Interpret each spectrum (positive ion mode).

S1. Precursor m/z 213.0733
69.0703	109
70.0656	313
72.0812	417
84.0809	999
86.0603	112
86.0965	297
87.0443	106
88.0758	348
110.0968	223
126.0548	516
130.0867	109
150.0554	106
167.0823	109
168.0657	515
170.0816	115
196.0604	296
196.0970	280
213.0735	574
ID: Tentative composition C6H14KN4O2+. The call may need more than this one scan. Eluted at 41 s.
Chance of each structure for C6H14N4O2 [M+K]+: Arginine, NC(N)=NCCCC(N)C(=O)O, p=0.17; none of these, p=0.83

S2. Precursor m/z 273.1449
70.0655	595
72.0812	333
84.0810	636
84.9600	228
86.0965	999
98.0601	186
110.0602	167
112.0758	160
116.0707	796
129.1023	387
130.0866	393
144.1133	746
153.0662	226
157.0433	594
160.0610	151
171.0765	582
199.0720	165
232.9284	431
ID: Peaks explained: 116.0707 C5H10NO2+, 86.0965 C5H12N+, 84.0810 C5H10N+, 70.0655 C4H8N+. C12H21N2O5+; most likely C12H20N2O5 as [M+H]+. No structure assigned. Class: Carboxylic acids and derivatives. Eluted at 42 s.
Chance of each structure for C12H20N2O5 [M+H]+: COC(=O)NC(C(=O)N1CCCC1C(=O)O)C(C)C, p=0.12; NC(CCCCC(=O)O)C(=O)N1CCCC1C(=O)O, p=0.06; CCC(CC(N)C(=O)N1CCCC1C(=O)O)C(=O)O (in silico), p=0.06; none of these, p=0.76

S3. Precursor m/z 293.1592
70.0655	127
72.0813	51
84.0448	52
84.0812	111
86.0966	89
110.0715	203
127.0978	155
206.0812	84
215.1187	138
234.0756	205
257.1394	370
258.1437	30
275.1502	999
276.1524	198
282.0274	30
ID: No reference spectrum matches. Ranked ion formulas (unconfirmed): C14H21N4O3+ (88% of fragment height). Mass differences fit 2 H2O to 257.1394. By mass alone: 127.0978 C5H11N4+, 86.0966 C5H12N+, 84.0812 C5H10N+, 84.0448 C4H6NO+, 72.0813 C4H10N+, 70.0655 C4H8N+. Eluted at 42 s.

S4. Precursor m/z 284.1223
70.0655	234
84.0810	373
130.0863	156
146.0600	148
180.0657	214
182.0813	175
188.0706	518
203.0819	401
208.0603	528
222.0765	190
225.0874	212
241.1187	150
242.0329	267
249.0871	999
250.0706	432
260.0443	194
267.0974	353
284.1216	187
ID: Tentative composition C12H18N3O5+. A better scan would help confirm this. Eluted at 42 s.

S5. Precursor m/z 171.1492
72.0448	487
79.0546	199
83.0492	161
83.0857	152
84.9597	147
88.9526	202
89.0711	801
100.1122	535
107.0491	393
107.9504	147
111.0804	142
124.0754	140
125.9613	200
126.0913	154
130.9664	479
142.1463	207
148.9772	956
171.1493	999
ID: C9H19N2O+; most likely C9H18N2O as [M+H]+. No structure assigned. Eluted at 43 s.

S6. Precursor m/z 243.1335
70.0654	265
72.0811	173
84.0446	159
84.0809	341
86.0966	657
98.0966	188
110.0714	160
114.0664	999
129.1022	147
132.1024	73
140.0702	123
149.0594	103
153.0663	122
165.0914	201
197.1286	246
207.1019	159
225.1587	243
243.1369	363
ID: Composition C11H19N2O4+; not identified further. Eluted at 43 s.

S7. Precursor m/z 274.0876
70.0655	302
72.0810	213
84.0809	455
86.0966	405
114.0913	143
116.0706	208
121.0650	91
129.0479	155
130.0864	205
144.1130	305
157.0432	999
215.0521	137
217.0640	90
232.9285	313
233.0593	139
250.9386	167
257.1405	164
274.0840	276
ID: Tentative composition C18H12NO2+. A better scan would help confirm this. Eluted at 44 s.

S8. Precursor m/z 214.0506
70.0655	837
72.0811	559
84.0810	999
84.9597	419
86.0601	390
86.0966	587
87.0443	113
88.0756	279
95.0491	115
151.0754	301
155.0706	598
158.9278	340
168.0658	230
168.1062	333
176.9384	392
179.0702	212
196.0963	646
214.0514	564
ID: [M+Na]+ of C7H13NO3S; best candidate, uncertain: 3-(2-acetamidoethylsulfanyl)propanoic acid, CC(=O)NCCSCCC(=O)O. This ion alone may not settle the call. Eluted at 45 s.

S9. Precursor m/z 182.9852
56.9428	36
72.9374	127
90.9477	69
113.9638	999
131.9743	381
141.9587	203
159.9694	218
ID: Reads as inorganic or metal-containing ion. Eluted at 45 s.

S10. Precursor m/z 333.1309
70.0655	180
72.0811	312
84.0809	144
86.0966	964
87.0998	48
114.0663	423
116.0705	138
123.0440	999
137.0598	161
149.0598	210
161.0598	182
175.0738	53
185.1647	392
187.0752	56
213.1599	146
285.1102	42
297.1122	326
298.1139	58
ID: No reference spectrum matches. No formula scored well. By mass alone: 116.0705 C5H10NO2+, 86.0966 C5H12N+, 84.0809 C5H10N+, 72.0811 C4H10N+, 70.0655 C4H8N+. Possible markers: 86.0966 (leucine or isoleucine immonium), 70.0655 (proline immonium). Eluted at 46 s.

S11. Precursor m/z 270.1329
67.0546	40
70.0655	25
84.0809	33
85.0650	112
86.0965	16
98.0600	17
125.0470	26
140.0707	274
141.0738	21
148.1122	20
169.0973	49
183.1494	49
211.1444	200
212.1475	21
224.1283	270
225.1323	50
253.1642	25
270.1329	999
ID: Tentative composition C13H20NO5+. This ion alone may not settle the call. Eluted at 46 s.

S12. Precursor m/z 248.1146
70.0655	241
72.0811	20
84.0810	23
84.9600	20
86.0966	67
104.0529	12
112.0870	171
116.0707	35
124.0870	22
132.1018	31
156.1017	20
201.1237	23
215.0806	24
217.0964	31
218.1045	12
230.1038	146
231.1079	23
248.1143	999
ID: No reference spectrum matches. No formula scored well. Mass differences fit H2O to 230.1038. By mass alone: 116.0707 C5H10NO2+, 86.0966 C5H12N+, 84.0810 C5H10N+, 72.0811 C4H10N+, 70.0655 C4H8N+. Possible markers: 86.0966 (leucine or isoleucine immonium), 70.0655 (proline immonium). Eluted at 46 s.

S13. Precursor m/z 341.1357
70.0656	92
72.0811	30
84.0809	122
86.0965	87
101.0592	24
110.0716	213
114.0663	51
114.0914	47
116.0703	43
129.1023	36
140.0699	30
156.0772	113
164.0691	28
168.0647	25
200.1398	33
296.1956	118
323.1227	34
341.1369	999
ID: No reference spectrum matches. No formula scored well. By mass alone: 129.1023 C6H13N2O+, 116.0703 C5H10NO2+, 114.0914 C6H12NO+, 86.0965 C5H12N+, 84.0809 C5H10N+, 72.0811 C4H10N+, 70.0656 C4H8N+. Possible markers: 86.0965 (leucine or isoleucine immonium), 84.0809 (lysine or pipecolate immonium), 70.0656 (proline immonium). Eluted at 47 s.

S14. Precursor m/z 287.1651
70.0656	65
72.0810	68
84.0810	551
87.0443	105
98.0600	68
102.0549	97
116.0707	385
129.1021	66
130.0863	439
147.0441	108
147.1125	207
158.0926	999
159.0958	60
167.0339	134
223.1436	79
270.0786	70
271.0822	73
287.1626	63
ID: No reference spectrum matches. No formula scored well. By mass alone: 87.0443 C4H7O2+, 84.0810 C5H10N+, 72.0810 C4H10N+, 70.0656 C4H8N+. Possible markers: 84.0810 (lysine or pipecolate immonium). Eluted at 48 s.

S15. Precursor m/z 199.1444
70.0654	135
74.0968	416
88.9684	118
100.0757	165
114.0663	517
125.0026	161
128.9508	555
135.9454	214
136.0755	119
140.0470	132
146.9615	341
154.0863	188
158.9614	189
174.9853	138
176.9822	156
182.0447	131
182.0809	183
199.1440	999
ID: Tentative composition C10H19N2O2+. Eluted at 48 s.

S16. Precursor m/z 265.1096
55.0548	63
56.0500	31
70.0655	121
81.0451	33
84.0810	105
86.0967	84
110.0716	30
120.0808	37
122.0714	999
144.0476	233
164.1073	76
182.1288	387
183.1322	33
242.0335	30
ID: Main product ions: 144.0476 C6H10NOS+, 122.0714 C6H8N3+. Tentative composition C12H17N4OS+. Class: Diazines. Eluted at 49 s.

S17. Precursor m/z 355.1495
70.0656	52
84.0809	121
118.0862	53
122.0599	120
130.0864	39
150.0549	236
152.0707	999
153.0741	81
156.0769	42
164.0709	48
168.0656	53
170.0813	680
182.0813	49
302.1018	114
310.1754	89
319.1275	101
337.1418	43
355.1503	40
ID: C16H23N2O7+; most likely C16H22N2O7 as [M+H]+. No structure assigned. Eluted at 49 s.

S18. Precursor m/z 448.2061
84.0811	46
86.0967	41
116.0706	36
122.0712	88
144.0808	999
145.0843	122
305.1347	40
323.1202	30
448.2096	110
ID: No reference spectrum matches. No formula scored well. By mass alone: 144.0808 C10H10N+, 122.0712 C6H8N3+. Eluted at 49 s.

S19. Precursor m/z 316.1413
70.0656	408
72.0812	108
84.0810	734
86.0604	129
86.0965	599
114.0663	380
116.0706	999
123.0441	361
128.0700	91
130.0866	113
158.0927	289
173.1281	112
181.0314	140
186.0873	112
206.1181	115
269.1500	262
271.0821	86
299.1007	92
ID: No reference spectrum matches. Ranked ion formulas (unconfirmed): C13H23N3O4P+ (87% of fragment height). By mass alone: 130.0866 C6H12NO2+, 123.0441 C7H7O2+, 116.0706 C5H10NO2+, 86.0965 C5H12N+, 86.0604 C4H8NO+, 84.0810 C5H10N+, 72.0812 C4H10N+, 70.0656 C4H8N+. Possible markers: 86.0965 (leucine or isoleucine immonium), 84.0810 (lysine or pipecolate immonium), 70.0656 (proline immonium). Eluted at 50 s.

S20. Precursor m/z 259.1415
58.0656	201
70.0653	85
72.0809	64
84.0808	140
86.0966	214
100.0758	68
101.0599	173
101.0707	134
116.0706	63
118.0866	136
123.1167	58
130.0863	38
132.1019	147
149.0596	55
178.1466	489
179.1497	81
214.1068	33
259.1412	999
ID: C13H20N2NaO2+; most likely C13H20N2O2 as [M+Na]+. No structure assigned. This ion alone may not settle the call. Eluted at 50 s.

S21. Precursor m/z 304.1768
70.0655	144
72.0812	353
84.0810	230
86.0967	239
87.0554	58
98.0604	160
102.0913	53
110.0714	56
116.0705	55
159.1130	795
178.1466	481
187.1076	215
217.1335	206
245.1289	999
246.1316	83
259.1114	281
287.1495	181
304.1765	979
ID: Tentative composition C15H22N5O2+. Eluted at 50 s.
Chance of each structure for C15H21N5O2 [M+H]+: N=C(N)NCCCC1NC(=O)C(Cc2ccccc2)NC1=O, p=0.35; none of these, p=0.65

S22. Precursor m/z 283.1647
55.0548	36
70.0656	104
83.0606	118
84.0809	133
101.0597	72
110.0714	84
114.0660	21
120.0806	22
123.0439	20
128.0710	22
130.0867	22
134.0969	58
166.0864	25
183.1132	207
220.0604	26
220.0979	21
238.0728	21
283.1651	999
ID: Tentative composition C14H23N2O4+. A better scan would help confirm this. Eluted at 51 s.

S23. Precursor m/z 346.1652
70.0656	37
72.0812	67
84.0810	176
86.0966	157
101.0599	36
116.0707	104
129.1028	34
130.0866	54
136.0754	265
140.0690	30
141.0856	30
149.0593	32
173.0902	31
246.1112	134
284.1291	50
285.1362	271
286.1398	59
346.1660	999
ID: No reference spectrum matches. No formula scored well. By mass alone: 130.0866 C6H12NO2+, 129.1028 C6H13N2O+, 116.0707 C5H10NO2+, 101.0599 C5H9O2+, 86.0966 C5H12N+, 84.0810 C5H10N+, 72.0812 C4H10N+, 70.0656 C4H8N+. Possible markers: 86.0966 (leucine or isoleucine immonium), 84.0810 (lysine or pipecolate immonium). Eluted at 53 s.

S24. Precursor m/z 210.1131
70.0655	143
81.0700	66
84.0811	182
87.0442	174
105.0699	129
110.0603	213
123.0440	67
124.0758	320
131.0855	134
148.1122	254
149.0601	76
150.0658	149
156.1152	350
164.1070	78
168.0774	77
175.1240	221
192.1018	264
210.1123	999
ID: C11H16NO3+; most likely C11H15NO3 as [M+H]+. No structure assigned. Eluted at 53 s.

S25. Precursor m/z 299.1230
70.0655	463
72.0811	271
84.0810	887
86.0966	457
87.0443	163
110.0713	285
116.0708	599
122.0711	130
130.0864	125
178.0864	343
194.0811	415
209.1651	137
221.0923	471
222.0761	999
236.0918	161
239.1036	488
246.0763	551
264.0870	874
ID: Tentative composition C13H19N2O6+. Eluted at 54 s.
Chance of each structure for C13H15NO6 [M+NH4]+: O=C(O)CCc1cc(O)c2n(c1=O)C(C(=O)O)CCC2, p=0.16; none of these, p=0.84

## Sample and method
Species: Mus musculus
MS platform: Q Exactive
Study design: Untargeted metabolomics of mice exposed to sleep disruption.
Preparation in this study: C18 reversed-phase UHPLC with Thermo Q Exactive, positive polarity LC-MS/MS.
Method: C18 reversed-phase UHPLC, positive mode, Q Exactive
Strain: C57BL/6N
Treatment: sleep disruption (group not specified)
Project: ONR MouseStudy
